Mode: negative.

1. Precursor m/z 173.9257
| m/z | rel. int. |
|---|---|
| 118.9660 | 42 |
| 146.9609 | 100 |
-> Likely inorganic or metal-containing ion. (p = 0.80). RT = 9.0 min CE 40.

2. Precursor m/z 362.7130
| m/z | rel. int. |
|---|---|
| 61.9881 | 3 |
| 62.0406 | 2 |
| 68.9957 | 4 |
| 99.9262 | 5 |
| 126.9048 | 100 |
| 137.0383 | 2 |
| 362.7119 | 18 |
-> Likely inorganic or metal-containing ion. (p = 0.80). RT = 9.0 min CE 40.

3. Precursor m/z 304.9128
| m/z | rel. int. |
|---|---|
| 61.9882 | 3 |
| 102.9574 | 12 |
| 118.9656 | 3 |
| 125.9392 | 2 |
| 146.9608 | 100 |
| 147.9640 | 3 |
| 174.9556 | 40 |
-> Likely inorganic or metal-containing ion. (p = 0.80). RT = 9.1 min CE 40.

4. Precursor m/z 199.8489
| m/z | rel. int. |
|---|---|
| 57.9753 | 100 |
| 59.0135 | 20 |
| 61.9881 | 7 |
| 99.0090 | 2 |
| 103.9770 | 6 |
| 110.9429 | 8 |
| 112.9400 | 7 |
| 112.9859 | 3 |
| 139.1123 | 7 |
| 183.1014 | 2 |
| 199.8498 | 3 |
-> Unknown. RT = 8.8 min CE 40.

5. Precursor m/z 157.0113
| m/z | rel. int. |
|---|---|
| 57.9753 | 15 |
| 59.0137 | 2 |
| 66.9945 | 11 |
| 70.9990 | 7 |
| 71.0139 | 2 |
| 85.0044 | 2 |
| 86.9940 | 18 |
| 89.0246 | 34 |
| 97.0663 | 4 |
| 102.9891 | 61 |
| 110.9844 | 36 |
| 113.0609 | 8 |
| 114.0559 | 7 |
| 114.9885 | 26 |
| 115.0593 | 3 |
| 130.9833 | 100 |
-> No confident match or formula. The spectrum may be mixed. RT = 8.8 min CE 40.

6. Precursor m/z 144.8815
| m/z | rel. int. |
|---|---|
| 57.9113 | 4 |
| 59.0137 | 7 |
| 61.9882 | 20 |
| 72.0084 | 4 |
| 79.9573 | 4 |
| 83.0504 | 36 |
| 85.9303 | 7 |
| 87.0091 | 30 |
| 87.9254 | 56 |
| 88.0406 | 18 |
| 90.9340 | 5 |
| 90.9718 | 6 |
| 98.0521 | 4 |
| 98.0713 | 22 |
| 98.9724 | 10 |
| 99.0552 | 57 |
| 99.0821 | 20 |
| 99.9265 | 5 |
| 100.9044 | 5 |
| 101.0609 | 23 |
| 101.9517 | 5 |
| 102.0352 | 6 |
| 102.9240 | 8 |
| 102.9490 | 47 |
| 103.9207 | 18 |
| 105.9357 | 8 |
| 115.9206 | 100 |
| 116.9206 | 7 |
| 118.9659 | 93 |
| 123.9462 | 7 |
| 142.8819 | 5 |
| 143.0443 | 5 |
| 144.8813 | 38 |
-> No confident match or formula. The spectrum may be mixed. RT = 9.0 min CE 40.

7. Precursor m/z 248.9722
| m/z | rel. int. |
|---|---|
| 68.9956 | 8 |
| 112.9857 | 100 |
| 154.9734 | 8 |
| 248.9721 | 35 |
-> Likely inorganic or metal-containing ion. This scan alone may not settle the call. (p = 0.78) The spectrum may be mixed. RT = 9.0 min CE 40.

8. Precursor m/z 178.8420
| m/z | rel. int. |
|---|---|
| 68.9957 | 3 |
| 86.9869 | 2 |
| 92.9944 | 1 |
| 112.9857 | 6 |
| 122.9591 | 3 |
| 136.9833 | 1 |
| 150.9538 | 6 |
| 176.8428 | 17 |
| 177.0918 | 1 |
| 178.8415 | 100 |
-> Likely inorganic or metal-containing ion. (p = 0.80). RT = 9.0 min CE 40.

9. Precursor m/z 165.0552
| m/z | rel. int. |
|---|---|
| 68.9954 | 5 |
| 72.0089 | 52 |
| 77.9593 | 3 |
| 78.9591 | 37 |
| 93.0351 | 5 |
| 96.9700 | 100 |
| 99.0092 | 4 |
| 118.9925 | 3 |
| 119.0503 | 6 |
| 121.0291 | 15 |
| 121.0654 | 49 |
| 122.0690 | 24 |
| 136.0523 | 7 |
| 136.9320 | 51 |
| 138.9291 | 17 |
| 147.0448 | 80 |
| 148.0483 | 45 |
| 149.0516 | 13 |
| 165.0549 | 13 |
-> Neutral losses: H2O to 147.0448, CO2 to 121.0654. The spectrum may be mixed. RT = 8.8 min CE 40.

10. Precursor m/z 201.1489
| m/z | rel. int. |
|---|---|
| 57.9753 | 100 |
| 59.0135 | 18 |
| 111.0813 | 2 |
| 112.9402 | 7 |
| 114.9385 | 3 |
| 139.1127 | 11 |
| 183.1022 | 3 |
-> No annotation. The spectrum may be mixed. RT = 9.0 min CE 40.

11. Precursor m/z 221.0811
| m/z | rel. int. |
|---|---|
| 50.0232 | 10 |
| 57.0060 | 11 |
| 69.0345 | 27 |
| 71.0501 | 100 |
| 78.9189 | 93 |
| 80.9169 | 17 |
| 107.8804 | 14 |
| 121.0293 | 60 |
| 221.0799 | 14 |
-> [M-H]- of C12H14O4; a weak lead is Monobutyl phthalate, CCCCOC(=O)c1ccccc1C(=O)O or something close to it. Class: Benzene and substituted derivatives. (p = 0.62). RT = 8.9 min CE 40.
Peak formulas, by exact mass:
  221.0799 C12H13O4- precursor
  121.0293 C7H5O2- (C5H8O2 lost)
  71.0501 C4H7O- (C8H6O3 lost)
  69.0345 C4H5O- (C8H8O3 lost)
Structure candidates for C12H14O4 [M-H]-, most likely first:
  Monobutyl phthalate, CCCCOC(=O)c1ccccc1C(=O)O, p=46%
  something else, p=54%

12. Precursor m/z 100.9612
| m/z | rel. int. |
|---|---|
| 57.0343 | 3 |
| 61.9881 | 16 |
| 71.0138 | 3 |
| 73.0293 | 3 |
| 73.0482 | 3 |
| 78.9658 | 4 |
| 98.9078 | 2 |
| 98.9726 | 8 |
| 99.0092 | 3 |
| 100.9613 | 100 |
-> Unassigned. The spectrum may be mixed. RT = 9.0 min CE 40.

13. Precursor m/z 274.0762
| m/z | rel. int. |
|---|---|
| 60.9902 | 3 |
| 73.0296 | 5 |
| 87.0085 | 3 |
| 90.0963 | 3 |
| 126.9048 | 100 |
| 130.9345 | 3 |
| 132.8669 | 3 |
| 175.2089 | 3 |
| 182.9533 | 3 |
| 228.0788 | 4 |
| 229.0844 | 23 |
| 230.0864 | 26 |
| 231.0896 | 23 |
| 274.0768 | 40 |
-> Neutral losses: CO2 to 230.0864. RT = 8.8 min CE 40.

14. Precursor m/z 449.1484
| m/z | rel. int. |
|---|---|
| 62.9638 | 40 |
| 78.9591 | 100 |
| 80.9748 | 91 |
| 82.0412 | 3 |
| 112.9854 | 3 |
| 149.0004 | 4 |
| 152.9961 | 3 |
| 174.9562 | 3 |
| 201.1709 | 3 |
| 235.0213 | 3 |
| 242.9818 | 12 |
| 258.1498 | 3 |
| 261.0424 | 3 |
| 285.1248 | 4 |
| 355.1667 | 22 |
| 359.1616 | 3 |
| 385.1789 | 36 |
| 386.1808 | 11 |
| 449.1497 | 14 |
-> C19H31O8P2-; most likely C19H32O8P2 as [M-H]-. No structure assigned. (p = 0.72). RT = 8.9 min CE 40.
Peak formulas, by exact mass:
  449.1497 C19H31O8P2- precursor
  355.1667 C18H28O5P- (CH3O3P lost)
  242.9818 C5H9O7P2-
  149.0004 C4H6O4P-
  80.9748 H2O3P-
  78.9591 O3P-

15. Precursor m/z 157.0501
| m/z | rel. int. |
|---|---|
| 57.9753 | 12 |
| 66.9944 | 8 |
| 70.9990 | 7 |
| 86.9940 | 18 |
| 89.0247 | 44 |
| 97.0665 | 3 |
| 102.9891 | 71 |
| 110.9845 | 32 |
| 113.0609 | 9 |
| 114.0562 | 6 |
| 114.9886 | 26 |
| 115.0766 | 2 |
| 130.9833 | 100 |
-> Ion formula probably C7H9O4-. Much of the strong signal is not assigned to this ion. The spectrum may be mixed. RT = 8.9 min CE 40.

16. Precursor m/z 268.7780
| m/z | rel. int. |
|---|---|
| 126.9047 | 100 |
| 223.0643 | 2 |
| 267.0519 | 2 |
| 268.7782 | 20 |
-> Likely inorganic or metal-containing ion. (p = 0.65). RT = 8.8 min CE 40.

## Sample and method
Source: Caenorhabditis elegans
Method: negative mode
Treatment: heat shock
Fraction: 4-4.5 min
Sample metadata: fractionation: fraction 4-4.5 min
Dataset: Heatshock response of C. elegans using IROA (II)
